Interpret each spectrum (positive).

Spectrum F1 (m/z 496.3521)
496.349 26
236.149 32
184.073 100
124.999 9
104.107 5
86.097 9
Fragments with one fitting formula: 104.107 C5H14NO+, 86.097 C5H12N+. No confident formula. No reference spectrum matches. RT = 12.2 min

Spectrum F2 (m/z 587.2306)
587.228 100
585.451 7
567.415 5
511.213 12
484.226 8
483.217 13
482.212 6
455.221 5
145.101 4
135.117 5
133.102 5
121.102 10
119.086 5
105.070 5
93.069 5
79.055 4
Ion formula probably C35H31N4O5+. A better scan would help confirm this. RT = 17.6 min.
Peak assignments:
  m/z 79.055 C6H7+
  m/z 93.069 C7H9+
  m/z 105.070 C8H9+
  m/z 119.086 C9H11+
  m/z 133.102 C10H13+
  m/z 135.117 C10H15+
  m/z 145.101 C11H13+
  m/z 482.212 C34H28NO2+
  m/z 484.226 C34H30NO2+
  m/z 511.213 C33H27N4O2+
  m/z 587.228 C35H31N4O5+ precursor
Candidates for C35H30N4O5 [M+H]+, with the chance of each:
  0.27 C=CC1=C(C)c2cc3[nH]c(c(C=CC(=O)O)c3C)c3c4nc(cc5[nH]c(cc1n2)c(C)c5C=C)C(C)=C4C(=O)C3C(=O)OC
  0.73 something else

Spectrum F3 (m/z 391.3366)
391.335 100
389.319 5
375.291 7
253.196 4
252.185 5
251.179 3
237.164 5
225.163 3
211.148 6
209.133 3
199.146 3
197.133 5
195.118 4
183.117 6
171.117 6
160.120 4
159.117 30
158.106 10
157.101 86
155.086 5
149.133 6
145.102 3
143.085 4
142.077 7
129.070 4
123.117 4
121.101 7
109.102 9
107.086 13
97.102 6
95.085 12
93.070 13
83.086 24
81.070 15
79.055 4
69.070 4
Ion formula probably C29H43+. RT = 18.3 min.
Peak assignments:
  m/z 69.070 C5H9+
  m/z 79.055 C6H7+
  m/z 81.070 C6H9+
  m/z 83.086 C6H11+
  m/z 93.070 C7H9+
  m/z 95.085 C7H11+
  m/z 97.102 C7H13+
  m/z 107.086 C8H11+
  m/z 109.102 C8H13+
  m/z 121.101 C9H13+
  m/z 123.117 C9H15+
  m/z 129.070 C10H9+
  m/z 143.085 C11H11+
  m/z 145.102 C11H13+
  m/z 149.133 C11H17+
  m/z 155.086 C12H11+
  m/z 157.101 C12H13+
  m/z 159.117 C12H15+
  m/z 171.117 C13H15+
  m/z 183.117 C14H15+
  m/z 197.133 C15H17+
  m/z 211.148 C16H19+
  m/z 237.164 C18H21+
  m/z 253.196 C19H25+
  m/z 391.335 C29H43+ precursor

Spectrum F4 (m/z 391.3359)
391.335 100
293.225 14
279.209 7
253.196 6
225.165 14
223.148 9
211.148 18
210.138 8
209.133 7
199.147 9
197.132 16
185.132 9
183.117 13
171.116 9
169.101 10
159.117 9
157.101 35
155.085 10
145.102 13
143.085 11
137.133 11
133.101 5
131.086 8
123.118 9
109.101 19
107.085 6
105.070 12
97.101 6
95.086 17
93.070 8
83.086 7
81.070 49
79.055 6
Ion formula probably C29H43+. Likely class: Steroids and steroid derivatives. RT = 20.1 min.
Peak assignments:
  m/z 79.055 C6H7+
  m/z 81.070 C6H9+
  m/z 83.086 C6H11+
  m/z 93.070 C7H9+
  m/z 95.086 C7H11+
  m/z 97.101 C7H13+
  m/z 105.070 C8H9+
  m/z 107.085 C8H11+
  m/z 109.101 C8H13+
  m/z 123.118 C9H15+
  m/z 131.086 C10H11+
  m/z 133.101 C10H13+
  m/z 137.133 C10H17+
  m/z 143.085 C11H11+
  m/z 145.102 C11H13+
  m/z 155.085 C12H11+
  m/z 157.101 C12H13+
  m/z 159.117 C12H15+
  m/z 169.101 C13H13+
  m/z 171.116 C13H15+
  m/z 183.117 C14H15+
  m/z 185.132 C14H17+
  m/z 197.132 C15H17+
  m/z 199.147 C15H19+
  m/z 209.133 C16H17+
  m/z 211.148 C16H19+
  m/z 223.148 C17H19+
  m/z 225.165 C17H21+
  m/z 253.196 C19H25+
  m/z 293.225 C22H29+
  m/z 391.335 C29H43+ precursor

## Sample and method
Organism or sample type: Orbicella faveolata
Mass spectrometer: impact II
Study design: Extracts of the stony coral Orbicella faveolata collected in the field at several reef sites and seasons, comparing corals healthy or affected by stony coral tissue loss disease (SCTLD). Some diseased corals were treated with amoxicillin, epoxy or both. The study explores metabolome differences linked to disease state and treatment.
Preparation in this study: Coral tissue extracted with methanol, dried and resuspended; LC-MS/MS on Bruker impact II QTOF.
Health: healthy (SCTLD absent)
Time: Winter
Material: coral tissue extract
Setting: ECA
Dataset: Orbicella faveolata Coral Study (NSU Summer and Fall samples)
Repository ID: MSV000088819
